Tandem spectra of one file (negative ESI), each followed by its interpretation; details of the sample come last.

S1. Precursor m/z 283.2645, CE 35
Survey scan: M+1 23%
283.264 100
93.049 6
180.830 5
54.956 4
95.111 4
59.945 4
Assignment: Tentative composition C18H35O2-. Observed at 134 s.

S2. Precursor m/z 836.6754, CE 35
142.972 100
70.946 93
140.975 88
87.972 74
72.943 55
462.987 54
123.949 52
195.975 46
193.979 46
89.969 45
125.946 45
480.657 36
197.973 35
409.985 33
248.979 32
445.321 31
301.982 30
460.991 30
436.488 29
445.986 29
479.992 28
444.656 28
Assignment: Reads as multiply charged ion. This ion alone may not settle the call. The spectrum may be mixed. Observed at 134 s.

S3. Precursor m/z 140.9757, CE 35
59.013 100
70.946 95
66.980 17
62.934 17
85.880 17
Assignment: Reads as inorganic or metal-containing ion. Observed at 135 s.

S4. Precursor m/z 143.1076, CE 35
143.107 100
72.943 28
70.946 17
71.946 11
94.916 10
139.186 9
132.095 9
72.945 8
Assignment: Composition C8H15O2-; not identified further. A better scan would help confirm this. The spectrum may be mixed. Observed at 135 s.

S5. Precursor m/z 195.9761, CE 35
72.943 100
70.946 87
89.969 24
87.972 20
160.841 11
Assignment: Reads as inorganic or metal-containing ion. Observed at 135 s.

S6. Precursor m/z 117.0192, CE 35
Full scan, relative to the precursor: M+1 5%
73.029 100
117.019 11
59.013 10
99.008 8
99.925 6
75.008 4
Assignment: Likely Succinic acid, O=C(O)CCC(=O)O (C4H6O4, [M-H]-). Observed at 135 s.
Assigned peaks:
  59.013 C2H3O2- acetate or sugar cross-ring ion
  73.029 C3H5O2-
  99.008 C4H3O3-
  117.019 C4H5O4- precursor
Ranked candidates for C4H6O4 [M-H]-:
  Succinic acid, O=C(O)CCC(=O)O (0.72)
  none of these (0.28)

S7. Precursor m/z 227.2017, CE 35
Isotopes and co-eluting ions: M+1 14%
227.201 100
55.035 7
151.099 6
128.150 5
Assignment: Tentative composition C14H27O2-. Observed at 136 s.

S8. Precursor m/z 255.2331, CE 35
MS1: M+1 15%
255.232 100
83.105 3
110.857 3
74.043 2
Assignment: Tentative composition C16H31O2-. Observed at 137 s.

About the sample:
Organism or sample type: Vibrio cholerae
Instrument: Thermo Fusion Orbitrap
Strain: N16961 background
Method: hilic neg
Material: bacterial cells
Sample: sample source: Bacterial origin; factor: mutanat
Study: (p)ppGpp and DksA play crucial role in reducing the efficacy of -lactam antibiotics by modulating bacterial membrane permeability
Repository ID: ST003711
